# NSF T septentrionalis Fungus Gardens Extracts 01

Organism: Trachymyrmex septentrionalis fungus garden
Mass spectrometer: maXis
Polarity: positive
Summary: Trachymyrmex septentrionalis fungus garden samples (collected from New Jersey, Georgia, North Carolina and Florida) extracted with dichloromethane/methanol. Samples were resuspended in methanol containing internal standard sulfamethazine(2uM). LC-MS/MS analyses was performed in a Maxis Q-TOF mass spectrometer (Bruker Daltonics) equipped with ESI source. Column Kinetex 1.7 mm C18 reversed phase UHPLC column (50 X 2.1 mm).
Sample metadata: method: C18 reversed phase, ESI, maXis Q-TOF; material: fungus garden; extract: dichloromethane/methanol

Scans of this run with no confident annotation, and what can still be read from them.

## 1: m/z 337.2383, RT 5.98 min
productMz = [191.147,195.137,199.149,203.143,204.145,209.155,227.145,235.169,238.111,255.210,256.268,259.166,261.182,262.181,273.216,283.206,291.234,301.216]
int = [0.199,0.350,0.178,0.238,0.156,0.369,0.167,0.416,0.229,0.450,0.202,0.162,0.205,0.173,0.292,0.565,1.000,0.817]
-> Ion formula C20H33O4+; adduct and structure open. This scan alone may not settle the call.

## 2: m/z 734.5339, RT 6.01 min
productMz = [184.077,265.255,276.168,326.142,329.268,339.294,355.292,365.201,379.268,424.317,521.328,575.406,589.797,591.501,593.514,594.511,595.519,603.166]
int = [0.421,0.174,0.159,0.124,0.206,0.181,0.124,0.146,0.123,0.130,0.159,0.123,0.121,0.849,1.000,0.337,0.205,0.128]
assignment = ["","","","","C19H37O4+","","","","","C21H47NO5P+","","C31H60O7P+ loss of C8H17NO2","","","C37H69O5+ loss of C2H8NO4P","C36H68NO5+ loss of C3H9O4P","",""]
-> Best ion formula, uncertain: C39H77NO9P+.

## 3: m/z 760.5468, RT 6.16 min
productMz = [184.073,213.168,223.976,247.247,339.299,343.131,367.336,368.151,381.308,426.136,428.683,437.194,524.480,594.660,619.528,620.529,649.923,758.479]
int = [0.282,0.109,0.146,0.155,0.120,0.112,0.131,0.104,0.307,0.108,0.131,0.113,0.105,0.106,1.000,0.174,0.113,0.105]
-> Best ion formula, uncertain: C41H79NO9P+.

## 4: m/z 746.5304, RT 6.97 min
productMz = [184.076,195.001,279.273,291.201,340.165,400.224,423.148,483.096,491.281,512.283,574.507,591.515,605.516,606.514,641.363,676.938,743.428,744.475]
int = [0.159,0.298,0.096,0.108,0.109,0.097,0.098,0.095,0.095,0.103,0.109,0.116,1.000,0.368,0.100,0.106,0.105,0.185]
assignment = ["C12H10NO+","","","","C17H27NO4P+","C20H35NO5P+","","","","","","","C38H69O5+ loss of C2H8NO4P","C38H71O3P+•","","","",""]
-> Best ion formula, uncertain: C40H77NO9P+.

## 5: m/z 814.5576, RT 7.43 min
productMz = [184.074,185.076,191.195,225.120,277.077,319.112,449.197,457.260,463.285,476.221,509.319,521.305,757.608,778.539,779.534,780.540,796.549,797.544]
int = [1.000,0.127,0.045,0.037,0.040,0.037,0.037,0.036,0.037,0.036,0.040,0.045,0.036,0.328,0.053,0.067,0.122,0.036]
assignment = ["C5H15NO4P+","","","","","","","","","","","","","C44H77NO8P+ loss of 2 H2O","","","C44H79NO9P+ loss of H2O",""]
-> Likely the lipid PC 36:4;O2 (C44H80NO10P, [M+H]+).

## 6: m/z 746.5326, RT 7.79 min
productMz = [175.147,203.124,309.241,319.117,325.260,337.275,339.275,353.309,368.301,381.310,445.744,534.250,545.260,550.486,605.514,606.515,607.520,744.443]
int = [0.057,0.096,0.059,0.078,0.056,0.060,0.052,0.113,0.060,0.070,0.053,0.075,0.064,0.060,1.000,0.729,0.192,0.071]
assignment = ["","","C19H33O3+","C17H19O6+","","","","C25H39N+•","","","","","","","C38H69O5+ loss of C2H8NO4P","C38H71O3P+•","",""]
-> Best ion formula, uncertain: C40H77NO9P+.

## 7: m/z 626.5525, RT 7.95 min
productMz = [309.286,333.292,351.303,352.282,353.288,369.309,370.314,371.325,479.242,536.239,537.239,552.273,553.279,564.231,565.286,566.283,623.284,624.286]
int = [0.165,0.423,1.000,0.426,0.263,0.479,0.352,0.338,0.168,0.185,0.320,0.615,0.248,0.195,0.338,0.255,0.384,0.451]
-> Best ion formula, uncertain: C37H73N2O5+. The selected precursor is its M+1 isotope peak.

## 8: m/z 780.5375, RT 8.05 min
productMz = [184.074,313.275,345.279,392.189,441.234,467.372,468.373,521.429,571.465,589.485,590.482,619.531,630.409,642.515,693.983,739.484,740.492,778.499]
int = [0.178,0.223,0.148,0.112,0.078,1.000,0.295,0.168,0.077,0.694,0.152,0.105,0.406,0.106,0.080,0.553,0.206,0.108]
assignment = ["","C19H37O3+","C23H37O2+","","","C28H51O5+","","","","C37H65O5+ loss of C3H14NO6P","C37H67O3P+•","C39H71O5+ loss of CH8NO6P","","","","","",""]
-> Best ion formula, uncertain: C40H79NO11P+.

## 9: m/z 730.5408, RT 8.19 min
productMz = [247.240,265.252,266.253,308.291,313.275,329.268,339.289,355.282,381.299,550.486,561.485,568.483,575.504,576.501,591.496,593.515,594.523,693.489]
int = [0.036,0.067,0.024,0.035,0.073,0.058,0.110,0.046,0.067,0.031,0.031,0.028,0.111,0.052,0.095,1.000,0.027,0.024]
assignment = ["","C18H33O+","","","","C19H37O4+","C21H39O3+","C21H39O4+","C23H41O4+","","","","C37H67O4+ loss of C3H10NO4P","","C37H67O5+ loss of C3H10NO3P","C37H69O5+ loss of C3H8NO3P","",""]
-> Best ion formula, uncertain: C40H77NO8P+.

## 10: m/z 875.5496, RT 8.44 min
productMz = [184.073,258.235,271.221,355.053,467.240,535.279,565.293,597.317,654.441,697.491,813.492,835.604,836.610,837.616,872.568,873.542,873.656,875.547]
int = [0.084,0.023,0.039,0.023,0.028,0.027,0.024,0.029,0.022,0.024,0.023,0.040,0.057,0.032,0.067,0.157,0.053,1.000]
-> Best ion formula, uncertain: C46H81N2NaO10P+. This ion alone may not settle the call.

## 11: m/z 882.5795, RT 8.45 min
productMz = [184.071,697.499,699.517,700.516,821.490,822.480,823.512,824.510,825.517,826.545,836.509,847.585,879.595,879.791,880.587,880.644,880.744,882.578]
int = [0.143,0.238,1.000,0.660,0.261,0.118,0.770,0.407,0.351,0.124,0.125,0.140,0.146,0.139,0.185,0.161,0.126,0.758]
assignment = ["","","","","","","C43H77NaO11P+ loss of C3H9N","","","","","","","","","","","precursor"]
-> Best ion formula, uncertain: C46H86NNaO11P+. This ion alone may not settle the call.

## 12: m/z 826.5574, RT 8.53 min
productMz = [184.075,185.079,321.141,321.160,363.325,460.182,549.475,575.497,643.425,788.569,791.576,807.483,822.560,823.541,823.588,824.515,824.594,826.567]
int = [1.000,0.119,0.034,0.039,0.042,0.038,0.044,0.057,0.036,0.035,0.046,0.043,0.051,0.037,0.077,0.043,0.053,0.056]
assignment = ["C12H10NO+","","","","C24H43O2+","","","","","","","","","","","","","precursor"]
-> Best ion formula, uncertain: C45H81NO10P+.

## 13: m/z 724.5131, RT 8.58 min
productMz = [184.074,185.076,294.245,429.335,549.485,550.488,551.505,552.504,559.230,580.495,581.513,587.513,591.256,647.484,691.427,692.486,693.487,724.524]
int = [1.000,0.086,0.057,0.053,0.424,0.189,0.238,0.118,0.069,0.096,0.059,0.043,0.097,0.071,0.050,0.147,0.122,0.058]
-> Best ion formula, uncertain: C37H75NO10P+.

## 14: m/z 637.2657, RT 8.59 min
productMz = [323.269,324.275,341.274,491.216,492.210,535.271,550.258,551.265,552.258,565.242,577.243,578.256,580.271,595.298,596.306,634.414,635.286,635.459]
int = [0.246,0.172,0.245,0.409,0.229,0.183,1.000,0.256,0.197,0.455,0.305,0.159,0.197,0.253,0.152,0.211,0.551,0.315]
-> Precursor loses C2H4O2 to 577.243, C3H2O3 to 551.265.

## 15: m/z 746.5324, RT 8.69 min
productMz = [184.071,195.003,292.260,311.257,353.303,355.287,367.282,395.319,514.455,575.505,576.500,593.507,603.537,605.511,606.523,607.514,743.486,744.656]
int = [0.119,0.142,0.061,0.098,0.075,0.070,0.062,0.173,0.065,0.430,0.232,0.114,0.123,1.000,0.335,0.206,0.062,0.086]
assignment = ["","","","C19H35O3+","","","C22H39O4+","C27H41NO+•","","C37H67O4+ loss of C3H10NO5P","C36H66NO4+ loss of C4H11O5P","C37H70O3P+ loss of C3H7NO6","C39H71O4+ loss of CH6NO5P","C38H69O5+ loss of C2H8NO4P","C34H73NO5P+ loss of C6H4O4","","",""]
-> Best ion formula, uncertain: C40H77NO9P+.
